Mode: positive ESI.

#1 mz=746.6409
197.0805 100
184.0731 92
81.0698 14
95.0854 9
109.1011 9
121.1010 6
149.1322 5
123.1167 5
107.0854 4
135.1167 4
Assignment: Tentative formulas, best first: C43H89NO6P+ (score 0.74, explains 94%). Under C43H89NO6P+: assigned ions: 149.1322 C11H17+, 135.1167 C10H15+, 123.1167 C9H15+, 121.1010 C9H13+, 109.1011 C8H13+, 107.0854 C8H11+, 95.0854 C7H11+, 81.0698 C6H9+. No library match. The spectrum may be mixed. Retention time: 1294 s. Energy setting: 27.5.

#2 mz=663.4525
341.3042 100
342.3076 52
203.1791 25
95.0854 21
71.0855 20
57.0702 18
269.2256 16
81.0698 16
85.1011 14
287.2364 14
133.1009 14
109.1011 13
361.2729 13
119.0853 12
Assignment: C42H64O4P+; most likely C42H63O4P as [M+H]+. No structure assigned. This scan alone may not settle the call. The spectrum may be mixed. Retention time: 1287 s. Energy setting: 27.5.
Structure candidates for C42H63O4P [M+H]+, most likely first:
  Tris(2,4-di-tert-butylphenyl)phosphate, CC(C)(C)c1ccc(OP(=O)(Oc2ccc(C(C)(C)C)cc2C(C)(C)C)Oc2ccc(C(C)(C)C)cc2C(C)(C)C)c(C(C)(C)C)c1 0.30
  tris(3,5-ditert-butylphenyl) phosphate, CC(C)(C)c1cc(OP(=O)(Oc2cc(C(C)(C)C)cc(C(C)(C)C)c2)Oc2cc(C(C)(C)C)cc(C(C)(C)C)c2)cc(C(C)(C)C)c1 0.09
  tris(2,5-ditert-butylphenyl) phosphate, CC(C)(C)c1ccc(C(C)(C)C)c(OP(=O)(Oc2cc(C(C)(C)C)ccc2C(C)(C)C)Oc2cc(C(C)(C)C)ccc2C(C)(C)C)c1 0.04
  tris(3,4-ditert-butylphenyl) phosphate, CC(C)(C)c1ccc(OP(=O)(Oc2ccc(C(C)(C)C)c(C(C)(C)C)c2)Oc2ccc(C(C)(C)C)c(C(C)(C)C)c2)cc1C(C)(C)C 0.04
  other 0.53
Fragment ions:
  57.0702 C4H9+
  71.0855 C5H11+
  81.0698 C6H9+
  85.1011 C6H13+
  95.0854 C7H11+
  109.1011 C8H13+
  119.0853 C9H11+
  133.1009 C10H13+
  203.1791 C15H23+
  269.2256 C20H29+
  287.2364 C20H31O+

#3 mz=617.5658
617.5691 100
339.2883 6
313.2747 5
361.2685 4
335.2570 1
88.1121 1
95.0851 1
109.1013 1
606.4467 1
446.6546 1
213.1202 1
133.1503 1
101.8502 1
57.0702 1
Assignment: Small ions: 109.1013 C8H13+, 95.0851 C7H11+, 88.1121 C5H14N+, 57.0702 C4H9+. No formula scored well. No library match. The spectrum may be mixed. Retention time: 1291 s. Energy setting: 27.5.

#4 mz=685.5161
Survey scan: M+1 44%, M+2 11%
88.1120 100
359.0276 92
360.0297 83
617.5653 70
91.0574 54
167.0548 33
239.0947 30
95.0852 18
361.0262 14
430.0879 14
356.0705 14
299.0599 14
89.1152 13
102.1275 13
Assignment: Composition C41H74KO5+; not identified further. Another ion of the same compound would help confirm this. Much of the strong signal is not assigned to this ion. Retention time: 1293 s. Energy setting: 27.5.

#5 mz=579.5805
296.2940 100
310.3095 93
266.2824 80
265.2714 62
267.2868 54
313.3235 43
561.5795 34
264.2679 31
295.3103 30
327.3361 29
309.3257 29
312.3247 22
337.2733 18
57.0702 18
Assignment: Small ions: 57.0702 C4H9+. No formula scored well. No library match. The spectrum may be mixed. Retention time: 1298 s. Energy setting: 27.5.

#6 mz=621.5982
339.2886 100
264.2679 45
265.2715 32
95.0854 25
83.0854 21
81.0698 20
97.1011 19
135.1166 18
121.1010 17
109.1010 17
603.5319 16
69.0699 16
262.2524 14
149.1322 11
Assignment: Likely the lipid Cer 40:2;O2 (C40H77NO3, [M+H]+). What was isolated is the M+1 isotope of that ion. The spectrum may be mixed. Retention time: 1289 s. Energy setting: 27.5.

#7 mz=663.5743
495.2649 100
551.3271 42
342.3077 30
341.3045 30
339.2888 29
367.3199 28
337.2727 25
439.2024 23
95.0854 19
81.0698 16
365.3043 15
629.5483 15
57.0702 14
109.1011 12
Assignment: Composition C41H76NO5+; not identified further. What was isolated is the M+1 isotope of that ion. The spectrum may be mixed. Retention time: 1298 s. Energy setting: 27.5.

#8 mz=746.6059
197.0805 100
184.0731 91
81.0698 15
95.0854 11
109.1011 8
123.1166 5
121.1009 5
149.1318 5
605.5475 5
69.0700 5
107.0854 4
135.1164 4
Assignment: Tentative formulas, best first: C49H80NO4+ (score 0.58, explains 97%); C42H85NO7P+ (score 0.40, explains 97%). If right, neutral C49H76O4, [M+NH4]+. Under C49H80NO4+: fragment formulas: 605.5475 C39H73O4+, 197.0805 C10H13O4+, 149.1318 C11H17+, 135.1164 C10H15+, 123.1166 C9H15+, 121.1009 C9H13+, 109.1011 C8H13+, 107.0854 C8H11+, 95.0854 C7H11+, 81.0698 C6H9+, 69.0700 C5H9+. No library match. The spectrum may be mixed. Retention time: 1289 s. Energy setting: 27.5.

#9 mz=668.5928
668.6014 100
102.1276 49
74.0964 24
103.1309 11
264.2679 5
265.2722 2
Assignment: Small ions: 102.1276 C6H16N+, 74.0964 C4H12N+. No formula scored well. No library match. The spectrum may be mixed. Retention time: 1292 s. Energy setting: 27.5.

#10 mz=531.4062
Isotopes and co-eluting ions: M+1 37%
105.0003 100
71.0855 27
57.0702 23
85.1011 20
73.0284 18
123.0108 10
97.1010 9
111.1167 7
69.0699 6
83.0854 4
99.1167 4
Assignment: [M+H]+ of C30H58O5S; probably CCCCCCCCCCCCOC(=O)CCSCCC(=O)OCCCCCCC(O)CCCCC or a near isomer. Retention time: 1285 s. Energy setting: 27.5.
Structure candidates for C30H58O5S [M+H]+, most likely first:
  Didodecyl 3,3'-sulphinylbispropionate, CCCCCCCCCCCCOC(=O)CC[S+]([O-])CCC(=O)OCCCCCCCCCCCC 0.30
  CCCCCCCCCCCCOC(=O)CCSCCC(=O)OCCCCCCC(O)CCCCC 0.05
  CCCCCCCCCCCCOC(=O)CCSCC(O)C(=O)OCCCCCCCCCCCC 0.04
  CC(C)CCCCCCCCCOC(=O)CC[S+]([O-])CCC(=O)OCCCCCCCCCC(C)C (in silico) 0.03
  CCCCCCCCCCCCOC(=O)CCSCCC(=O)OCCCCCCCCCCCCO (in silico) 0.03
  other 0.55
Fragment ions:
  57.0702 C4H9+
  69.0699 C5H9+
  71.0855 C5H11+
  73.0284 C3H5O2+
  83.0854 C6H11+
  85.1011 C6H13+
  97.1010 C7H13+
  99.1167 C7H15+
  105.0003 C3H5O2S+
  111.1167 C8H15+
  123.0108 C3H7O3S+

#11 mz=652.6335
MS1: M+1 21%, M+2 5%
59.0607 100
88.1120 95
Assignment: Small ions: 88.1120 C5H14N+, 59.0607 C2H7N2+. Tentative formulas, best first: C40H82N3O3+ (score 0.15, explains 89%). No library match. Retention time: 1295 s. Energy setting: 27.5.

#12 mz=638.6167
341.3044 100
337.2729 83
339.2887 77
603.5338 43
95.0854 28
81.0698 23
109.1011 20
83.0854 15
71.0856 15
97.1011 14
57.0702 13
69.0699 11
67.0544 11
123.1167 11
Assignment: Small ions: 123.1167 C9H15+, 109.1011 C8H13+, 97.1011 C7H13+, 95.0854 C7H11+, 83.0854 C6H11+, 81.0698 C6H9+, 71.0856 C5H11+, 69.0699 C5H9+, 67.0544 C5H7+, 57.0702 C4H9+. No formula scored well. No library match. The spectrum may be mixed. Retention time: 1297 s. Energy setting: 27.5.

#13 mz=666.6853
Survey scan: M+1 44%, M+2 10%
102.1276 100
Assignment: Small ions: 102.1276 C6H16N+. Tentative formulas, best first: C42H88N3O2+ (score 0.23, explains 92%). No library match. Retention time: 1286 s. Energy setting: 27.5.

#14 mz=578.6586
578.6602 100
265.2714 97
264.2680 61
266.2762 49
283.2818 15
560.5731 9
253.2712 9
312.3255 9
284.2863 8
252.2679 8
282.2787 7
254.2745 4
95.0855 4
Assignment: Best ion formula, uncertain: C40H84N+. The call may need more than this one scan. Much of the strong signal is not assigned to this ion. The spectrum may be mixed. Retention time: 1295 s. Energy setting: 27.5.

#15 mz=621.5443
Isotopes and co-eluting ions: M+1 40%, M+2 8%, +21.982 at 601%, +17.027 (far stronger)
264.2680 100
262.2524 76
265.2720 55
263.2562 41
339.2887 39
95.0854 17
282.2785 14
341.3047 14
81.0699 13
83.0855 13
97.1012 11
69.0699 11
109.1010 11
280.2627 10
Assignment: Best ion formula, uncertain: C39H73O5+. Much of the strong signal is not assigned to this ion. Retention time: 1293 s. Energy setting: 27.5.

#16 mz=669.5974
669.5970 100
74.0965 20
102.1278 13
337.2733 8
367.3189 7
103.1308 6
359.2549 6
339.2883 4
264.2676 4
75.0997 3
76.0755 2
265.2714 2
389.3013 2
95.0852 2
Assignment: Small ions: 102.1278 C6H16N+, 95.0852 C7H11+, 76.0755 C3H10NO+, 74.0965 C4H12N+. No formula scored well. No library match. The spectrum may be mixed. Retention time: 1294 s. Energy setting: 27.5.

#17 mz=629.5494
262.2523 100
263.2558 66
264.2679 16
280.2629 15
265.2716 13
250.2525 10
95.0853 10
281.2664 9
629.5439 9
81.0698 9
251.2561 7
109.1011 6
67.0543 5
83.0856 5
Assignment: Composition C41H73O4+; not identified further. This scan alone may not settle the call. Much of the strong signal is not assigned to this ion. The spectrum may be mixed. Retention time: 1293 s. Energy setting: 27.5.

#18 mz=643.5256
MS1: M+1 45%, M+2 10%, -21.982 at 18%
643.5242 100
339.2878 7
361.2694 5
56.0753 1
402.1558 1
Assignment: Best ion formula, uncertain: C39H72NaO5+. Class: Glycerolipids. Retention time: 1291 s. Energy setting: 27.5.
Fragment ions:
  361.2694 C21H38NaO3+
  643.5242 C39H72NaO5+ (precursor)

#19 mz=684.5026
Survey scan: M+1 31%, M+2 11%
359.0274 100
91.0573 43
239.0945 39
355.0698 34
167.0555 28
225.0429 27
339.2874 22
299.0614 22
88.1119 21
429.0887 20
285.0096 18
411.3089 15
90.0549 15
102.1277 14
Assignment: Reads as siloxane background ion. Retention time: 1287 s. Energy setting: 27.5.

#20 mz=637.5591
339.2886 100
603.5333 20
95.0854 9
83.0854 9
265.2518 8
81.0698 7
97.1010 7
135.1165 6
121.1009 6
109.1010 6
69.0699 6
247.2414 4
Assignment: Best ion formula, uncertain: C39H74NO5+. Retention time: 1288 s. Energy setting: 27.5.

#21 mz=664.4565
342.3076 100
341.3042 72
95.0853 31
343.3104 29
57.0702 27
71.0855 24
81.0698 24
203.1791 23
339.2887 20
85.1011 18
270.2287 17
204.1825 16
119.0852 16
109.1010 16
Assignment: Small ions: 119.0852 C9H11+, 109.1010 C8H13+, 95.0853 C7H11+, 85.1011 C6H13+, 81.0698 C6H9+, 71.0855 C5H11+, 57.0702 C4H9+. No formula scored well. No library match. The spectrum may be mixed. Retention time: 1287 s. Energy setting: 27.5.

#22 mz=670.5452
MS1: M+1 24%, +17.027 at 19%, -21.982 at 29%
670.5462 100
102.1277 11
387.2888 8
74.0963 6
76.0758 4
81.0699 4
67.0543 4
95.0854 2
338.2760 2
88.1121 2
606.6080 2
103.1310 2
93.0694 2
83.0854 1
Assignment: Best ion formula, uncertain: C35H76NO10+. The call may need more than this one scan. Retention time: 1296 s. Energy setting: 27.5.
Fragment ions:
  67.0543 C5H7+
  81.0699 C6H9+
  83.0854 C6H11+
  93.0694 C7H9+
  95.0854 C7H11+
  670.5462 C35H76NO10+ (precursor)

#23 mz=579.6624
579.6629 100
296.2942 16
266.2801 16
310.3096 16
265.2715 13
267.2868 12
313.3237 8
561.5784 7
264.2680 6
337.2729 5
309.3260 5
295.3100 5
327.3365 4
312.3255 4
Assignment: No formula scored well. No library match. The spectrum may be mixed. Retention time: 1297 s. Energy setting: 27.5.

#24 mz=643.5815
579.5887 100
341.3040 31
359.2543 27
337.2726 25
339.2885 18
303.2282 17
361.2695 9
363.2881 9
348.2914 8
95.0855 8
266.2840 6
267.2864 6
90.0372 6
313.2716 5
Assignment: Small ions: 95.0855 C7H11+. No formula scored well. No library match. The spectrum may be mixed. Retention time: 1297 s. Energy setting: 27.5.

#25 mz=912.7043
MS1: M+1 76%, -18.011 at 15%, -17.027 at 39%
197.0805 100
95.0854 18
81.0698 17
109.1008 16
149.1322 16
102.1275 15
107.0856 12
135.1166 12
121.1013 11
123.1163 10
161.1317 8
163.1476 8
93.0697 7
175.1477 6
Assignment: C59H94NO6+; most likely C59H90O6 as [M+NH4]+. No structure assigned. Retention time: 1286 s. Energy setting: 27.5.
Fragment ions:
  81.0698 C6H9+
  93.0697 C7H9+
  95.0854 C7H11+
  107.0856 C8H11+
  109.1008 C8H13+
  121.1013 C9H13+
  123.1163 C9H15+
  135.1166 C10H15+
  149.1322 C11H17+
  161.1317 C12H17+
  163.1476 C12H19+
  175.1477 C13H19+
  197.0805 C10H13O4+

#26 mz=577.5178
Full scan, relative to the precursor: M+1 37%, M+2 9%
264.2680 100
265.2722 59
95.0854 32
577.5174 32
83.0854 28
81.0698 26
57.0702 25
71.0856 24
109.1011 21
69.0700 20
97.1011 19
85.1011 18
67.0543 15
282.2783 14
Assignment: Best ion formula, uncertain: C37H69O4+. Retention time: 1290 s. Energy setting: 27.5.
Fragment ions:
  57.0702 C4H9+
  67.0543 C5H7+
  69.0700 C5H9+
  71.0856 C5H11+
  81.0698 C6H9+
  83.0854 C6H11+
  85.1011 C6H13+
  95.0854 C7H11+
  97.1011 C7H13+
  109.1011 C8H13+
  577.5174 C37H69O4+ (precursor)

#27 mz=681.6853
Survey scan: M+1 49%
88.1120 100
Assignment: Small ions: 88.1120 C5H14N+. Tentative formulas, best first: C43H89N2O3+ (score 0.90, explains 85%). If right, neutral C43H88N2O3, [M+H]+. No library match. Retention time: 1293 s. Energy setting: 27.5.

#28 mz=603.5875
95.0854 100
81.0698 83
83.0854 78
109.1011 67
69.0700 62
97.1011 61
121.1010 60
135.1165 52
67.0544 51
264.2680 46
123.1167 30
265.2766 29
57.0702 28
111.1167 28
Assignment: Small ions: 135.1165 C10H15+, 123.1167 C9H15+, 121.1010 C9H13+, 111.1167 C8H15+, 109.1011 C8H13+, 97.1011 C7H13+, 95.0854 C7H11+, 83.0854 C6H11+, 81.0698 C6H9+, 69.0700 C5H9+, 67.0544 C5H7+, 57.0702 C4H9+. No formula scored well. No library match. The spectrum may be mixed. Retention time: 1291 s. Energy setting: 27.5.

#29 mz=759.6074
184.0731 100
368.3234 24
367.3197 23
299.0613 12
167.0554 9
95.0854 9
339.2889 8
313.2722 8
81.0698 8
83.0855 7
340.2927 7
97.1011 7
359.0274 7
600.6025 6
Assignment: Best ion formula, uncertain: C43H85NO7P+. The spectrum may be mixed. Retention time: 1295 s. Energy setting: 27.5.

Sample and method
Instrument: Thermo Q Exactive Orbitrap
This injection: run type: pooled QC; method: positive mode; genotype: WT; treatment: Control Diet; chromatography: Reversed phase; Imtakt Cadenza CD-C18 (150 x 2.1mm, 3um)
Project: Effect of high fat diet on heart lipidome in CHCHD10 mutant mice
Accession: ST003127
